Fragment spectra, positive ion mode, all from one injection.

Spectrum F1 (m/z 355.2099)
[355.2101, 100] (C19H31O6+ (precursor));
[83.0855, 85] (C6H11+);
[125.0958, 75];
[97.1010, 58] (C7H13+);
[111.0803, 52] (C7H11O+);
[139.0750, 42] (C8H11O2+);
[189.1119, 38] (C9H17O4+ (C10H14O2 lost));
[95.0855, 37] (C7H11+);
[107.0854, 37] (C8H11+);
[79.0543, 32] (C6H7+);
[81.0699, 32] (C6H9+);
[281.2102, 32] (C17H29O3+ (C2H2O3 lost));
[129.0908, 30] (C7H13O2+);
[175.0963, 29] (C8H15O4+ (C11H16O2 lost));
[263.2003, 29] (C17H27O2+ (C2H4O4 lost));
[93.0696, 25] (C7H9+);
[153.0909, 21] (C9H13O2+);
[123.0799, 20] (C8H11O+)
-> Best ion formula, uncertain: C19H31O6+. Observed at 5.0 min.

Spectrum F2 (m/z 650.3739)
[227.1273, 100] (C12H19O4+);
[125.0959, 64];
[189.1117, 62] (C9H17O4+);
[97.1010, 39] (C7H13+);
[109.1010, 27] (C8H13+);
[445.2427, 26] (C22H37O9+);
[427.2318, 26] (C22H35O8+);
[569.3304, 21] (C30H49O10+ (CH7NO3 lost));
[171.1011, 21] (C9H15O3+);
[399.2371, 20] (C21H35O7+);
[415.2317, 19] (C21H35O8+);
[173.1169, 18] (C9H17O3+);
[397.2212, 17] (C21H33O7+);
[245.1382, 17] (C12H21O5+);
[107.0853, 16] (C8H11+);
[615.3355, 12] (C31H51O12+ (H2O + NH3 lost));
[155.1064, 12] (C9H15O2+);
[83.0855, 11] (C6H11+)
-> Best ion formula, uncertain: C31H56NO13+. Observed at 5.0 min.

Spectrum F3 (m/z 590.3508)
[123.0802, 100] (C8H11O+);
[125.0958, 89];
[227.1274, 87] (C12H19O4+);
[189.1118, 72] (C9H17O4+);
[413.2162, 58] (C21H33O8+ (C8H19NO3 lost));
[555.3151, 57] (C29H47O10+ (H2O + NH3 lost));
[97.1010, 55] (C7H13+);
[369.2267, 48] (C20H33O6+);
[95.0854, 39] (C7H11+);
[81.0699, 38] (C6H9+);
[385.2222, 31] (C20H33O7+);
[79.0543, 29] (C6H7+);
[141.0908, 25] (C8H13O2+);
[187.0963, 24] (C9H15O4+);
[107.0853, 22] (C8H11+);
[151.0750, 20] (C9H11O2+);
[243.1221, 19] (C12H19O5+);
[153.0906, 18] (C9H13O2+)
-> Best ion formula, uncertain: C29H52NO11+. Observed at 5.0 min.

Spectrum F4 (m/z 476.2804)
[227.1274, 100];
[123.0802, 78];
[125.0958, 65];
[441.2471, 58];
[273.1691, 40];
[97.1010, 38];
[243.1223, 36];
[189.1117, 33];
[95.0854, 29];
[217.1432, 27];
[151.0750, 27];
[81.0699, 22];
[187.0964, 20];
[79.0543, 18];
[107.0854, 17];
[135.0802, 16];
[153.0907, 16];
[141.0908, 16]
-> By mass alone: 141.0908 C8H13O2+, 123.0802 C8H11O+, 107.0854 C8H11+, 97.1010 C7H13+, 95.0854 C7H11+, 81.0699 C6H9+, 79.0543 C6H7+. Observed at 5.0 min.

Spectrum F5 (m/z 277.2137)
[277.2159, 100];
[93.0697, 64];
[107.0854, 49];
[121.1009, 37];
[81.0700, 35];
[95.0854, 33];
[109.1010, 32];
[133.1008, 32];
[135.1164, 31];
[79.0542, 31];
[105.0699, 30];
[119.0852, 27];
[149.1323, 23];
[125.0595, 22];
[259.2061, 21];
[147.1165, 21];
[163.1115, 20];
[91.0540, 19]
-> By mass alone: 109.1010 C8H13+, 95.0854 C7H11+, 81.0700 C6H9+. Observed at 5.0 min.

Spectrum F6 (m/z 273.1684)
[125.0958, 100];
[97.1010, 88] (C7H13+ (C7H12O5 lost));
[107.0854, 37] (C8H11+ (C6H14O5 lost));
[189.1118, 34] (C9H17O4+ (C5H8O lost));
[273.1671, 30] (C14H25O5+ (precursor));
[217.1430, 22] (C11H21O4+ (C3H4O lost));
[83.0855, 22] (C6H11+ (C8H14O5 lost));
[135.0801, 21];
[153.0907, 18] (C9H13O2+ (C5H12O3 lost));
[79.0543, 15] (C6H7+ (C8H18O5 lost));
[93.0698, 12] (C7H9+ (C7H16O5 lost));
[171.1016, 12] (C9H15O3+ (C5H10O2 lost));
[100.0756, 9];
[81.0698, 9] (C6H9+ (C8H16O5 lost));
[109.1009, 6] (C8H13+ (C6H12O5 lost));
[117.0697, 5] (C9H9+ (C5H16O5 lost));
[171.1378, 5] (C10H19O2+ (C4H6O3 lost));
[111.0803, 5] (C7H11O+ (C7H14O4 lost))
-> Likely formula C14H24O5 ([M+H]+, ion C14H25O5+). Observed at 5.0 min.

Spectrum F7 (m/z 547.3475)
[125.0958, 100];
[189.1117, 65] (C9H17O4+);
[97.1010, 64] (C7H13+);
[387.2371, 49] (C20H35O7+ (C8H16O3 lost));
[369.2265, 25] (C20H33O6+ (C8H18O4 lost));
[107.0853, 23] (C8H11+);
[359.2422, 21] (C19H35O6+ (C9H16O4 lost));
[227.1273, 21] (C12H19O4+);
[83.0855, 20] (C6H11+);
[245.1378, 18] (C12H21O5+);
[143.1064, 16] (C8H15O2+);
[79.0542, 16] (C6H7+);
[217.1431, 15] (C11H21O4+);
[529.3370, 14] (C28H49O9+ (H2O lost));
[153.0906, 12] (C9H13O2+);
[511.3259, 12] (C28H47O8+ (2 H2O lost));
[171.1013, 11] (C9H15O3+);
[81.0698, 10] (C6H9+)
-> Likely formula C28H50O10 ([M+H]+, ion C28H51O10+). Observed at 5.0 min.

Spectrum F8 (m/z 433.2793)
[217.1432, 100] (C11H21O4+);
[125.0959, 97];
[97.1011, 77] (C7H13+);
[107.0854, 34] (C8H11+);
[189.1118, 33] (C9H17O4+);
[415.2687, 31] (C22H39O7+ (H2O lost));
[273.1692, 30] (C14H25O5+ (C8H16O3 lost));
[153.0907, 20] (C9H13O2+);
[83.0855, 18] (C6H11+);
[135.0802, 18];
[79.0543, 17] (C6H7+);
[171.1015, 12] (C9H15O3+);
[81.0699, 10] (C6H9+);
[143.1063, 9] (C8H15O2+);
[227.1276, 8] (C12H19O4+);
[171.1377, 7] (C10H19O2+);
[93.0698, 6] (C7H9+);
[369.2263, 6] (C20H33O6+ (C2H8O2 lost))
-> Best ion formula, uncertain: C22H41O8+. Observed at 5.0 min.

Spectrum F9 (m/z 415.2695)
[125.0959, 100];
[97.1010, 93] (C7H13+);
[107.0854, 43] (C8H11+);
[217.1431, 28] (C11H21O4+ (C11H18O3 lost));
[79.0543, 27] (C6H7+);
[83.0855, 27] (C6H11+);
[415.2714, 27] (C22H39O7+ (precursor));
[189.1118, 20] (C9H17O4+);
[153.0907, 20] (C9H13O2+);
[135.0802, 19];
[81.0699, 14] (C6H9+);
[93.0697, 9] (C7H9+);
[171.1014, 8] (C9H15O3+);
[143.1064, 8] (C8H15O2+);
[199.1324, 8] (C11H19O3+);
[171.1380, 6] (C10H19O2+);
[109.1013, 5] (C8H13+);
[227.1271, 5] (C12H19O4+ (C10H20O3 lost))
-> Best ion formula, uncertain: C22H39O7+. This ion alone may not settle the call. Observed at 5.0 min.

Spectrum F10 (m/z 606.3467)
[227.1275, 100] (C12H19O4+);
[125.0959, 68];
[189.1118, 54] (C9H17O4+);
[213.1117, 45] (C11H17O4+);
[97.1010, 42] (C7H13+);
[401.2163, 41] (C20H33O8+);
[83.0855, 38] (C6H11+);
[383.2057, 34] (C20H31O7+);
[175.0962, 22] (C8H15O4+);
[397.2214, 21] (C21H33O7+);
[171.1013, 20] (C9H15O3+);
[415.2320, 20] (C21H35O8+ (C8H17NO4 lost));
[553.2990, 20] (C29H45O10+ (2 H2O + NH3 lost));
[157.0857, 19] (C8H13O3+);
[153.0908, 19] (C9H13O2+);
[111.0803, 18] (C7H11O+);
[571.3091, 18] (C29H47O11+ (H2O + NH3 lost));
[245.1379, 14] (C12H21O5+)
-> Best ion formula, uncertain: C29H52NO12+. Observed at 5.0 min.

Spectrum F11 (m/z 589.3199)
[227.1274, 100] (C12H19O4+);
[125.0959, 92];
[97.1010, 64] (C7H13+);
[189.1117, 59] (C9H17O4+);
[83.0855, 47] (C6H11+);
[213.1119, 47] (C11H17O4+);
[401.2163, 38] (C20H33O8+ (C9H16O4 lost));
[383.2049, 32] (C20H31O7+);
[153.0908, 31] (C9H13O2+);
[175.0963, 29] (C8H15O4+);
[107.0853, 26] (C8H11+);
[111.0802, 23] (C7H11O+);
[139.0748, 20] (C8H11O2+);
[397.2219, 19] (C21H33O7+ (C8H16O5 lost));
[553.2989, 18] (C29H45O10+ (2 H2O lost));
[245.1376, 18] (C12H21O5+);
[157.0855, 17] (C8H13O3+);
[171.1013, 15] (C9H15O3+)
-> Best ion formula, uncertain: C29H49O12+. Observed at 5.0 min.

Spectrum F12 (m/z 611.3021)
[611.2991, 100] (C29H48NaO12+ (precursor));
[423.1961, 19];
[211.0935, 16] (C9H16NaO4+);
[437.2134, 15] (C21H34NaO8+ (C8H14O4 lost));
[227.1257, 11] (C10H20NaO4+);
[125.0959, 11];
[155.0700, 11] (C8H11O3+);
[197.0774, 7] (C8H14NaO4+);
[107.0848, 6] (C8H11+);
[97.1004, 6] (C7H13+);
[213.1109, 6] (C11H17O4+);
[83.0850, 5] (C6H11+);
[189.1111, 5] (C9H17O4+);
[123.0800, 4] (C8H11O+);
[173.0792, 4];
[93.0694, 4] (C7H9+);
[109.1007, 4] (C8H13+);
[89.0593, 4] (C4H9O2+)
-> Best ion formula, uncertain: C29H48NaO12+. Observed at 5.0 min.

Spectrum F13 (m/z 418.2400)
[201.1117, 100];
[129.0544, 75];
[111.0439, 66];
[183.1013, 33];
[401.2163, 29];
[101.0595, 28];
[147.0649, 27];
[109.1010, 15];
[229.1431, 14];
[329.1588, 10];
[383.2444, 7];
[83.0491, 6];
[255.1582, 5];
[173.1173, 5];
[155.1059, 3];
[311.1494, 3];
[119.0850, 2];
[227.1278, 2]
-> By mass alone: 173.1173 C9H17O3+, 147.0649 C6H11O4+, 129.0544 C6H9O3+, 111.0439 C6H7O2+, 109.1010 C8H13+, 101.0595 C5H9O2+, 83.0491 C5H7O+. Candidate ion formulas, none certain: C18H37NNaO8+ (88% of fragment height). Observed at 5.1 min.

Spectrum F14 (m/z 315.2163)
[99.0803, 100] (C6H11O+);
[125.0959, 90];
[97.1010, 84] (C7H13+);
[315.2164, 54] (C17H31O5+ (precursor));
[107.0853, 24] (C8H11+);
[79.0543, 22] (C6H7+);
[189.1117, 21] (C9H17O4+ (C8H14O lost));
[83.0855, 21] (C6H11+);
[81.0699, 20] (C6H9+);
[117.0908, 18] (C6H13O2+ (C11H18O3 lost));
[143.1063, 18] (C8H15O2+ (C9H16O3 lost));
[115.0864, 15];
[226.2161, 10];
[199.1317, 5] (C11H19O3+ (C6H12O2 lost));
[173.1172, 5] (C9H17O3+ (C8H14O2 lost));
[83.0492, 5] (C5H7O+);
[171.1019, 4] (C9H15O3+ (C8H16O2 lost));
[259.1898, 4]
-> Best ion formula, uncertain: C17H31O5+. Observed at 5.1 min.

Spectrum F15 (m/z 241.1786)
[81.0699, 100] (C6H9+ (C8H16O3 lost));
[93.0698, 81] (C7H9+ (C7H16O3 lost));
[149.1321, 51] (C11H17+ (C3H8O3 lost));
[107.0853, 50] (C8H11+ (C6H14O3 lost));
[95.0853, 36] (C7H11+ (C7H14O3 lost));
[79.0542, 35] (C6H7+ (C8H18O3 lost));
[135.1165, 35] (C10H15+ (C4H10O3 lost));
[159.1167, 34] (C12H15+ (C2H10O3 lost));
[121.1010, 32] (C9H13+ (C5H12O3 lost));
[133.1009, 32];
[83.0855, 30] (C6H11+ (C8H14O3 lost));
[131.0852, 29] (C10H11+ (C4H14O3 lost));
[195.1381, 26] (C12H19O2+ (C2H6O lost));
[91.0541, 24] (C7H7+ (C7H18O3 lost));
[97.0645, 20] (C6H9O+ (C8H16O2 lost));
[177.1272, 19] (C12H17O+ (C2H8O2 lost));
[99.0440, 17] (C5H7O2+ (C9H18O lost));
[105.0697, 16] (C8H9+ (C6H16O3 lost))
-> Tentatively the lipid FA 12:2;O ethyl ester (C14H24O3, [M+H]+). Observed at 5.1 min.

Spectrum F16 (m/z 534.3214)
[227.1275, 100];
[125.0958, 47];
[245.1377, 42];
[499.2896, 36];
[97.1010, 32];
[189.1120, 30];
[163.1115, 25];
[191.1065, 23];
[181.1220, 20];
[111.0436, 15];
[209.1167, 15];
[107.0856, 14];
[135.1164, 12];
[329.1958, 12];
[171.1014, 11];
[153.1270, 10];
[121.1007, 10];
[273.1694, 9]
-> By mass alone: 171.1014 C9H15O3+, 163.1115 C11H15O+, 153.1270 C10H17O+, 135.1164 C10H15+, 121.1007 C9H13+, 111.0436 C6H7O2+, 107.0856 C8H11+, 97.1010 C7H13+. Candidate ion formulas, none certain: C33H44NO5+ (86% of fragment height). Observed at 5.1 min.

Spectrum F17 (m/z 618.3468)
[227.1274, 100] (C12H19O4+);
[123.0802, 53] (C8H11O+);
[189.1118, 52] (C9H17O4+);
[125.0959, 50];
[413.2162, 48] (C21H33O8+);
[583.3102, 43] (C30H47O11+ (H2O + NH3 lost));
[97.1010, 30] (C7H13+);
[397.2215, 29] (C21H33O7+);
[153.0908, 25] (C9H13O2+);
[81.0699, 17] (C6H9+);
[187.0962, 16] (C9H15O4+);
[171.1012, 15] (C9H15O3+);
[95.0854, 15] (C7H11+);
[141.0907, 12] (C8H13O2+);
[79.0543, 11] (C6H7+);
[107.0853, 9] (C8H11+);
[245.1378, 8] (C12H21O5+);
[83.0855, 8] (C6H11+)
-> Best ion formula, uncertain: C30H52NO12+. This ion alone may not settle the call. Observed at 5.1 min.

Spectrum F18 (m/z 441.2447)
[441.2453, 100] (C21H38NaO8+ (precursor));
[123.0802, 16] (C8H11O+);
[125.0958, 15];
[95.0855, 14] (C7H11+);
[81.0699, 12] (C6H9+);
[97.1010, 10] (C7H13+);
[107.0854, 9] (C8H11+);
[79.0542, 7] (C6H7+);
[111.0799, 7] (C7H11O+);
[93.0696, 7] (C7H9+);
[83.0854, 6] (C6H11+);
[133.1008, 5] (C10H13+);
[119.0854, 5] (C9H11+);
[135.0802, 5];
[109.1012, 4] (C8H13+);
[153.0907, 4] (C9H13O2+);
[151.0748, 4] (C9H11O2+);
[109.0647, 4] (C7H9O+)
-> Best ion formula, uncertain: C21H38NaO8+. Observed at 5.1 min.

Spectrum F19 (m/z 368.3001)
[89.0596, 100] (C4H9O2+ from *CCOCCO);
[133.0857, 63] (C6H13O3+ from *CCOCCOCCO);
[239.1486, 40] (C10H23O6+ from *OCCOCCOCCOCCOCCO);
[351.2737, 14] (C18H39O6+ (NH3 lost));
[177.1118, 8] (C8H17O4+ from *CCOCCOCCOCCO);
[151.0965, 4] (C6H15O4+ from *OCCOCCOCCO);
[195.1224, 4] (C8H19O5+ from *OCCOCCOCCOCCO)
-> [M+NH4]+ of C18H38O6, probably 3,6,9,12,15-Pentaoxatricosan-1-ol, CCCCCCCCOCCOCCOCCOCCOCCO. Observed at 5.1 min.
Candidates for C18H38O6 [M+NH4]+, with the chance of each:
  3,6,9,12,15-Pentaoxatricosan-1-ol, CCCCCCCCOCCOCCOCCOCCOCCO, p=71%
  other, p=29%

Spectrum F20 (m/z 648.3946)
[227.1273, 100] (C12H19O4+);
[125.0958, 72];
[189.1118, 59] (C9H17O4+);
[97.1011, 48] (C7H13+);
[245.1373, 46] (C12H21O5+);
[121.1012, 28] (C9H13+);
[369.2262, 28] (C20H33O6+);
[387.2368, 27] (C20H35O7+);
[163.1113, 25] (C11H15O+);
[107.0850, 23] (C8H11+);
[613.3560, 22] (C32H53O11+ (H2O + NH3 lost));
[171.1010, 20] (C9H15O3+);
[443.2627, 20] (C23H39O8+);
[139.1116, 20] (C9H15O+);
[83.0856, 19] (C6H11+);
[181.1220, 19] (C11H17O2+);
[471.2584, 19] (C24H39O9+ (C8H19NO3 lost));
[79.0543, 16] (C6H7+)
-> Likely formula C32H54O12 ([M+NH4]+, ion C32H58NO12+). Observed at 5.1 min.

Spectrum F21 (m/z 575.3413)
[125.0959, 100];
[189.1119, 83] (C9H17O4+);
[227.1275, 75] (C12H19O4+);
[97.1010, 74] (C7H13+);
[387.2373, 36] (C20H35O7+ (C9H16O4 lost));
[369.2266, 33] (C20H33O6+);
[107.0854, 24] (C8H11+);
[539.3195, 20] (C29H47O9+ (2 H2O lost));
[83.0855, 19] (C6H11+);
[171.1014, 19] (C9H15O3+);
[245.1378, 18] (C12H21O5+);
[153.0907, 17] (C9H13O2+);
[415.2317, 16] (C21H35O8+ (C8H16O3 lost));
[557.3311, 14] (C29H49O10+ (H2O lost));
[143.1065, 12] (C8H15O2+);
[397.2220, 11] (C21H33O7+ (C8H18O4 lost));
[79.0544, 11] (C6H7+);
[135.0802, 10]
-> Best ion formula, uncertain: C29H51O11+. Observed at 5.1 min.

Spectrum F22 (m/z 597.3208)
[597.3216, 100] (C29H50NaO11+ (precursor));
[409.2178, 25] (C20H34NaO7+ (C9H16O4 lost));
[227.1273, 14] (C12H19O4+);
[211.0943, 13] (C9H16NaO4+);
[125.0956, 11];
[437.2120, 8];
[167.0690, 7] (C9H11O3+);
[183.0982, 7] (C8H16NaO3+);
[107.0847, 6] (C8H11+);
[97.1007, 6] (C7H13+);
[189.1103, 6];
[81.0697, 4] (C6H9+);
[95.0854, 4] (C7H11+);
[83.0854, 4] (C6H11+);
[109.1010, 4] (C8H13+);
[79.0540, 3] (C6H7+);
[99.0435, 3] (C5H7O2+);
[93.0696, 3] (C7H9+)
-> Best ion formula, uncertain: C29H50NaO11+. Observed at 5.1 min.

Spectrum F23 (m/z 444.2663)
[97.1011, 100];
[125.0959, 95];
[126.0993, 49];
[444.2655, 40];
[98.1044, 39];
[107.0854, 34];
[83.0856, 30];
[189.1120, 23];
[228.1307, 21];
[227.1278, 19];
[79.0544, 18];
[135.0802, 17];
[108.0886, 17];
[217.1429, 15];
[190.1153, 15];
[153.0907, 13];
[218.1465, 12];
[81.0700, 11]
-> Best ion formula, uncertain: C23H39O8+. The selected precursor is its M+1 isotope peak. Observed at 5.2 min.

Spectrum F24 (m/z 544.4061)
[89.0596, 100] (C4H9O2+);
[133.0857, 49] (C6H13O3+);
[177.1119, 14] (C8H17O4+);
[87.0441, 7] (C4H7O2+);
[415.2530, 5] (C18H39O10+ (C8H19N lost));
[527.3754, 5];
[117.0908, 3];
[113.1324, 3];
[221.1381, 3];
[245.2103, 2];
[125.0960, 2]
-> Tentatively CCCCCCCCOCCOCCOCCOCCOCCOCCOCCOCCOCCO (C26H54O10, [M+NH4]+). Observed at 5.2 min.
Candidates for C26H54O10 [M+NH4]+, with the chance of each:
  CCCCCCCCOCCOCCOCCOCCOCCOCCOCCOCCOCCO, p=66%
  CCCCC(CC)COCCOCCOCCOCCOCCOCCOCCOCCOCCO, p=4%
  other, p=30%

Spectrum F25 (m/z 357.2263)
[95.0854, 100] (C7H11+);
[125.0958, 43];
[97.1011, 42] (C7H13+);
[83.0856, 42] (C6H11+);
[357.2278, 40] (C19H33O6+ (precursor));
[81.0699, 24] (C6H9+);
[107.0853, 23] (C8H11+);
[109.1011, 22] (C8H13+);
[79.0543, 20] (C6H7+);
[93.0698, 15] (C7H9+);
[113.0960, 14] (C7H13O+);
[111.0800, 14] (C7H11O+);
[121.1007, 12] (C9H13+);
[85.1012, 12] (C6H13+);
[149.0960, 10] (C10H13O+);
[268.2636, 9];
[119.0856, 9] (C9H11+);
[159.1016, 9] (C8H15O3+ (C11H18O3 lost))
-> Likely formula C19H32O6 ([M+H]+, ion C19H33O6+). Observed at 5.2 min.

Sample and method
Species named by the depositors: Homo sapiens
MS platform: Q Exactive
Study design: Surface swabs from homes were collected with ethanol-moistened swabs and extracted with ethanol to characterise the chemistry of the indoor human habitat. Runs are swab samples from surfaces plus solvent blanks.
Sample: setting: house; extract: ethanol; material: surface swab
Data set: Homechem LCMS data
